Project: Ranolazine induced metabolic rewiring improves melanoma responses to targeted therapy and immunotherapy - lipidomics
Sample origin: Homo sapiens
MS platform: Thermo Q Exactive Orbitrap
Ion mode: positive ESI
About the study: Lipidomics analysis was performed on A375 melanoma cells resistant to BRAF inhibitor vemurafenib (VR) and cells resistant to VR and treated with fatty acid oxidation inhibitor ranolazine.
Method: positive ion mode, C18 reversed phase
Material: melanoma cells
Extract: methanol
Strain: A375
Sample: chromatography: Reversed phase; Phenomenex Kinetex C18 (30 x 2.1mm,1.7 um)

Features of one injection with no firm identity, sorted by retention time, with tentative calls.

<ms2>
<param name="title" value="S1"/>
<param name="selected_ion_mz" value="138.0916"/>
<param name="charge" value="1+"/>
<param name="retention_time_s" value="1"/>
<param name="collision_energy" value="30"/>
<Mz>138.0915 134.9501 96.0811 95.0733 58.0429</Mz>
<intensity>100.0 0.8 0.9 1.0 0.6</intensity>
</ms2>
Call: Likely formula C8H11NO ([M+H]+, ion C8H12NO+). (p = 0.72).
Possible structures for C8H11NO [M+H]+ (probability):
  0.34 2-Acetyl-1-ethylpyrrole, CCn1cccc1C(C)=O
  0.66 something else
Assigned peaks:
  96.0811 C6H10N+
  138.0915 C8H12NO+ precursor

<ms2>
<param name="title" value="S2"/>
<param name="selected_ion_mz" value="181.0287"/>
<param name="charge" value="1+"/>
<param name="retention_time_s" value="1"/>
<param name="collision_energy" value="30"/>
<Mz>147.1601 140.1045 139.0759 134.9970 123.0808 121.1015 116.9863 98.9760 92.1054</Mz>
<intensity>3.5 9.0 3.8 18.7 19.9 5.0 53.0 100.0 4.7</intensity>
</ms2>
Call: Likely inorganic or metal-containing ion. (p = 0.80)

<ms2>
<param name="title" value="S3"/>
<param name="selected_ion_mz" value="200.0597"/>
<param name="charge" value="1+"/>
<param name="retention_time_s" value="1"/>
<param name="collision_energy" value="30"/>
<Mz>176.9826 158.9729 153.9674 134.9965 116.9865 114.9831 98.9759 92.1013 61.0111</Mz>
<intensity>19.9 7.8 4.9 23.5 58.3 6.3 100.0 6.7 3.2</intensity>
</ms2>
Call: Probably not a sample metabolite as such: calcium adduct ion, CaC7H14NO3+. (p = 0.78)

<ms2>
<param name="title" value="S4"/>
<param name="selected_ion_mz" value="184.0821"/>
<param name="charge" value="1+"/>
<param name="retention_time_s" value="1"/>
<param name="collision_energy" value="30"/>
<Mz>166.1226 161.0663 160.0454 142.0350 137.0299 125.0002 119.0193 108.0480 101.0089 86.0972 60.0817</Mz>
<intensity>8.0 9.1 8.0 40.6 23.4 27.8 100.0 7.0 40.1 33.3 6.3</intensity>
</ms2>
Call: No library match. No confident formula. Losses from the precursor: C3H6 to 142.0350. The spectrum may be mixed.

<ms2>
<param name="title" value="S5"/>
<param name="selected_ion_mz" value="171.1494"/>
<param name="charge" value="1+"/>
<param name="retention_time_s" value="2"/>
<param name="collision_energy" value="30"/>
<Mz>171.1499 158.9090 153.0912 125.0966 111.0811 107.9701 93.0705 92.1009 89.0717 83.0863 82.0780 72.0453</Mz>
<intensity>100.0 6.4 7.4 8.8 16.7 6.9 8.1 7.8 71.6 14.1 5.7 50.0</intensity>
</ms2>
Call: [M+H]+ of C9H18N2O; best candidate, uncertain: 3-Cyclohexyl-1,1-dimethylurea, CN(C)C(=O)NC1CCCCC1. (p = 0.63).
Possible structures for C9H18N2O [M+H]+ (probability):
  0.63 3-Cyclohexyl-1,1-dimethylurea, CN(C)C(=O)NC1CCCCC1
  0.37 something else
Assigned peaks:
  72.0453 C3H6NO+
  83.0863 C6H11+
  89.0717 C3H9N2O+
  93.0705 C7H9+
  111.0811 C7H11O+
  125.0966 C8H13O+
  171.1499 C9H19N2O+ precursor

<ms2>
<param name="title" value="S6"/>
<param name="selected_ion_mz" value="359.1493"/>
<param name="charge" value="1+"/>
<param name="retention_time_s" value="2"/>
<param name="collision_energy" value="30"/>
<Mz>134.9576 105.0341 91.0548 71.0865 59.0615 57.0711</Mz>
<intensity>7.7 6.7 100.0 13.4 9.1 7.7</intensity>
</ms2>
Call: Tentative composition C20H23O6+. (p = 0.52) The spectrum may be mixed.
Possible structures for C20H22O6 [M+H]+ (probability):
  0.10 OCC(O)C1OC(c2ccccc2)OC2COC(c3ccccc3)OC21
  0.07 OC1C(OCc2ccccc2)OC2COC(c3ccccc3)OC2C1O
  0.83 something else
Assigned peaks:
  57.0711 C4H9+
  71.0865 C5H11+
  91.0548 C7H7+
  105.0341 C7H5O+

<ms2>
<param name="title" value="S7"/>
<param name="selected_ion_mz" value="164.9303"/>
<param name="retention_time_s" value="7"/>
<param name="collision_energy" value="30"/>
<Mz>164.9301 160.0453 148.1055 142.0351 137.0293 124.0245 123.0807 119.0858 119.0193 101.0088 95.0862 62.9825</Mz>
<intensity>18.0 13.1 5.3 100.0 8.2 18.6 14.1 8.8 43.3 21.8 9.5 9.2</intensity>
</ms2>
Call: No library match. No confident formula. The spectrum may be mixed.

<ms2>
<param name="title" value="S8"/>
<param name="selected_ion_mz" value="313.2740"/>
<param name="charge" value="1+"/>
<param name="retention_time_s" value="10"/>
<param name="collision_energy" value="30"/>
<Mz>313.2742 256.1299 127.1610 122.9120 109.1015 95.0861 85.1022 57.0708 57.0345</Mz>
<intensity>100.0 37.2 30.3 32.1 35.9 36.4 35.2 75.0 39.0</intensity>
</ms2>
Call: Ion formula C19H37O3+; adduct and structure open. (p = 1.00).
Assigned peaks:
  57.0345 C3H5O+
  57.0708 C4H9+
  85.1022 C6H13+
  95.0861 C7H11+
  109.1015 C8H13+
  313.2742 C19H37O3+ precursor

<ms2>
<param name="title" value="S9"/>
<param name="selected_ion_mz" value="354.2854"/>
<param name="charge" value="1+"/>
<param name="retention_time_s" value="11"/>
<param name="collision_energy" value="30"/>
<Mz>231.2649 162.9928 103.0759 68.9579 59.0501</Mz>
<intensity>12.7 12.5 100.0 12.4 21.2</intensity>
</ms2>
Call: Tentative composition C17H40NO6+. A better scan would help confirm this. (p = 0.69).
Possible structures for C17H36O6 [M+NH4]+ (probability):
  0.14 CCCCCCOCCOCCOCCOCCOCCOC
  0.86 something else
Assigned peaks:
  59.0501 C3H7O+
  103.0759 C5H11O2+

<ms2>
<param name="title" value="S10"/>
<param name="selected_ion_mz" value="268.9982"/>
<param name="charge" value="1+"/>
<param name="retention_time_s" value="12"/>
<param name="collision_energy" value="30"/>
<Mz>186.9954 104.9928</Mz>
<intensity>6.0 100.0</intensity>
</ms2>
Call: Probably not a sample metabolite as such: salt cluster ion, C6H9O6Na4+. (p = 0.97)

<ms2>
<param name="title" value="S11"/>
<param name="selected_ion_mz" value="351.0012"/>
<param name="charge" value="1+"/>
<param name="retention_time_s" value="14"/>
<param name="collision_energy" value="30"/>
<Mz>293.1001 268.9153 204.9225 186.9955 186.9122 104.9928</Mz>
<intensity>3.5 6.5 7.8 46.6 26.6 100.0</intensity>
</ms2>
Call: Probably not a sample metabolite as such: salt cluster ion, C8H12O8Na5+. (p = 0.97)

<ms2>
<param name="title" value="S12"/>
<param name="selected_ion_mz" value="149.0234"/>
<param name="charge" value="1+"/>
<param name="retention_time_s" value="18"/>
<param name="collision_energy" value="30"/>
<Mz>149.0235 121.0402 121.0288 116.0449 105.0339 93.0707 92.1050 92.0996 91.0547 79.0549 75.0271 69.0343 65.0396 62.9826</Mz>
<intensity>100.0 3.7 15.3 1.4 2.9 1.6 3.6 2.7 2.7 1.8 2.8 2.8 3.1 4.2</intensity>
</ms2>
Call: Ion formula C8H5O3+; adduct and structure open.

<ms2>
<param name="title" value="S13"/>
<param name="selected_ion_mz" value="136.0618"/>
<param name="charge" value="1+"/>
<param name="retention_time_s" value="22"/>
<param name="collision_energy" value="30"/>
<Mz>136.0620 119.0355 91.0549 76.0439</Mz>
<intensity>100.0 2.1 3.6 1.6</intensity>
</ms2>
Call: Ion formula C5H6N5+; adduct and structure open.

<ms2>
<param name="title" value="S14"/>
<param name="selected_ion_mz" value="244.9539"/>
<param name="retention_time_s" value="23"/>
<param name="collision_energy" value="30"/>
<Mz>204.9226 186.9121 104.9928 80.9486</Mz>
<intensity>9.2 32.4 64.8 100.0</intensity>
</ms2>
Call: Likely inorganic or metal-containing ion. (p = 0.80)

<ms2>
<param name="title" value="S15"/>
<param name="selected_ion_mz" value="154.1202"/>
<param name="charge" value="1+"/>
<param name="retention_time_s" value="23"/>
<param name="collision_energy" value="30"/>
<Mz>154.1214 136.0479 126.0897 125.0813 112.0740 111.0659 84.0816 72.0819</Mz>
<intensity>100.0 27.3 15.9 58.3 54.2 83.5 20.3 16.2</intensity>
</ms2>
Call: Tentative composition C7H17NNaO+. A better scan would help confirm this. (p = 0.71).
Possible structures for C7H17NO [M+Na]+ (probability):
  0.18 N,N-diethylpropan-2-amine oxide, CC[N+]([O-])(CC)C(C)C
  0.05 N,N-diethylpropan-1-amine oxide, CCC[N+]([O-])(CC)CC (in silico)
  0.77 something else
Assigned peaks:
  72.0819 C4H10N+
  84.0816 C5H10N+
  112.0740 C4H11NNaO+
  126.0897 C5H13NNaO+
  154.1214 C7H17NNaO+ precursor

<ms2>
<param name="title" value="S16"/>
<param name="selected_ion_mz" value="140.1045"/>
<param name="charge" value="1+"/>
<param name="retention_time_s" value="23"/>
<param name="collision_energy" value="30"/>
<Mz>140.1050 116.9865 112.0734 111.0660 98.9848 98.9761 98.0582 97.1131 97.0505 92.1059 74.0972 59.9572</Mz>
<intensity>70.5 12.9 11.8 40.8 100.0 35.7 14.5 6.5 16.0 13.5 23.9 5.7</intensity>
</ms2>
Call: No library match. No confident formula. Losses from the precursor: C2H4 to 112.0734, C3H6 to 98.0582. By mass alone: 74.0972 C4H12N+.

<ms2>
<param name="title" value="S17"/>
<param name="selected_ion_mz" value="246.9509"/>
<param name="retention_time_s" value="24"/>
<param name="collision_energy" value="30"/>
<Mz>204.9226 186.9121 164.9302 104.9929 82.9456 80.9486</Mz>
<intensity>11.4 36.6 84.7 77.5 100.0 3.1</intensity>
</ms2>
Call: Likely inorganic or metal-containing ion. (p = 0.80) The spectrum may be mixed.

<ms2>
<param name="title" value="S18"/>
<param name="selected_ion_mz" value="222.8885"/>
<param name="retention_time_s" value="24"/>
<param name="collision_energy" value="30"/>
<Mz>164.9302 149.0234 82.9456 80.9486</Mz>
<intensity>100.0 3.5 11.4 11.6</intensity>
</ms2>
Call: Likely inorganic or metal-containing ion. (p = 0.80)

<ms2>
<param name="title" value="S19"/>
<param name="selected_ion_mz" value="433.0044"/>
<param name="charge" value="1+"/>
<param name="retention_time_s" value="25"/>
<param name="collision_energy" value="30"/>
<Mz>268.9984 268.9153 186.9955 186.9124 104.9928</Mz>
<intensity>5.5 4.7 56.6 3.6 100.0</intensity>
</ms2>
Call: Probably not a sample metabolite as such: salt cluster ion, C10H15O10Na6+. (p = 0.87)

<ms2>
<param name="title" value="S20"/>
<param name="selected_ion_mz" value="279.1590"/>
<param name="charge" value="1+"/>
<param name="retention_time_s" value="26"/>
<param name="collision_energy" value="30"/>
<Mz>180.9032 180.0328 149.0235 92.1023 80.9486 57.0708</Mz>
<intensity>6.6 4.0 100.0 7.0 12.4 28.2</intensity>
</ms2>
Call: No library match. Formula candidates: C16H23O4+, score 0.70. Top candidate: [M+H]+ of C16H22O4. If C16H23O4+: fragment formulas: 149.0235 C8H5O3+, 57.0708 C4H9+.

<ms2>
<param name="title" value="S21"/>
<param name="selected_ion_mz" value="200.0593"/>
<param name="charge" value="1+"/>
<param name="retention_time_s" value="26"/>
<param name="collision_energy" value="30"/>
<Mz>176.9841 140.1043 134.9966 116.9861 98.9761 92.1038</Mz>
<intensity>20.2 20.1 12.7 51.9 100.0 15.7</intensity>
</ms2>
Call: Probably not a sample metabolite as such: calcium adduct ion, CaC7H14NO3+. (p = 0.78) The spectrum may be mixed.

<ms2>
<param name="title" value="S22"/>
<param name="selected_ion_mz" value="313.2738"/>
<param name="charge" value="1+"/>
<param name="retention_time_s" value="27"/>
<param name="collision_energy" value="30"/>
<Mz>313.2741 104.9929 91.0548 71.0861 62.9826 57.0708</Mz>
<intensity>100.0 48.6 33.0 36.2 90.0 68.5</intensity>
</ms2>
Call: Tentative composition C19H37O3+.

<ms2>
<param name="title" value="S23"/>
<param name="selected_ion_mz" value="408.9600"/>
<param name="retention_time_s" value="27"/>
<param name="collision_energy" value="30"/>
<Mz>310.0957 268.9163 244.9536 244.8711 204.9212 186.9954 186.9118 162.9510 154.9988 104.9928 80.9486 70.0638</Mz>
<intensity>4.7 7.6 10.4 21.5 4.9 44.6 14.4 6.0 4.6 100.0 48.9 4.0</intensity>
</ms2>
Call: Probably not a sample metabolite as such: salt cluster ion, C8H12O8ClNa6+. (p = 0.95)

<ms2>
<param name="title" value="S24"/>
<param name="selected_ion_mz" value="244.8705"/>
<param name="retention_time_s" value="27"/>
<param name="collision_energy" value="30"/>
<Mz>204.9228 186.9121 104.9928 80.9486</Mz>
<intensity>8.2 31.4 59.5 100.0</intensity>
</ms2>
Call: Likely inorganic or metal-containing ion. (p = 0.80) The spectrum may be mixed.

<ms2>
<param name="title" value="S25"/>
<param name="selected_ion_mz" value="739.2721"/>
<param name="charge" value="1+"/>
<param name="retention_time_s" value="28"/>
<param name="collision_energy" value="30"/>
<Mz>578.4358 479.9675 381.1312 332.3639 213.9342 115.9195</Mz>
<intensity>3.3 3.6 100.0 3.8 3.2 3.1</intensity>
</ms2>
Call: Tentative composition C40H44NaO12+. A better scan would help confirm this. (p = 0.72).
Assigned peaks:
  381.1312 C29H17O+

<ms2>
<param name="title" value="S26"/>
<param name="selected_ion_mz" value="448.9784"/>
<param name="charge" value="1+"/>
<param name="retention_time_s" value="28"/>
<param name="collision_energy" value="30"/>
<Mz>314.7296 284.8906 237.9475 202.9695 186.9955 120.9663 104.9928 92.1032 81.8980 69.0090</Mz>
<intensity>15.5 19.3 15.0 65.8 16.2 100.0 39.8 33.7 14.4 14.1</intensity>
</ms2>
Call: Likely inorganic or metal-containing ion. (p = 0.80)

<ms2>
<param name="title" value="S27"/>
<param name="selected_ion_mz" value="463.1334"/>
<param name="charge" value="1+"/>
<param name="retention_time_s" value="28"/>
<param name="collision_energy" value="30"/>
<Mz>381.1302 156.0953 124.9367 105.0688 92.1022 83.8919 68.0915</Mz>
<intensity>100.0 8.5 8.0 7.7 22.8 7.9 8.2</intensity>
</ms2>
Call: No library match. Formula candidates: C24H26FKN2O2P+, score 0.12.

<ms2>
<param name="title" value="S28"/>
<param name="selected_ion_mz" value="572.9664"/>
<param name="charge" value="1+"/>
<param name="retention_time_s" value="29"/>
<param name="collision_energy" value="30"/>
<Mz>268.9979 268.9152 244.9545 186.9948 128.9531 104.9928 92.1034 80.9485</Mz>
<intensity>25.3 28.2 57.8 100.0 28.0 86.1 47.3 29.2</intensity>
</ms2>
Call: Probably not a sample metabolite as such: salt cluster ion, C12H18O12ClNa8+. (p = 0.81)

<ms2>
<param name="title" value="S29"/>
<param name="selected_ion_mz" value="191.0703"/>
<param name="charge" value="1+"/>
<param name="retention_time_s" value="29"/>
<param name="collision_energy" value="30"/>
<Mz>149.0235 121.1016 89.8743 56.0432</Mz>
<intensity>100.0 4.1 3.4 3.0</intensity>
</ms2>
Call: Tentative composition C11H11O3+. (p = 0.86) The spectrum may be mixed.
Assigned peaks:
  149.0235 C8H5O3+
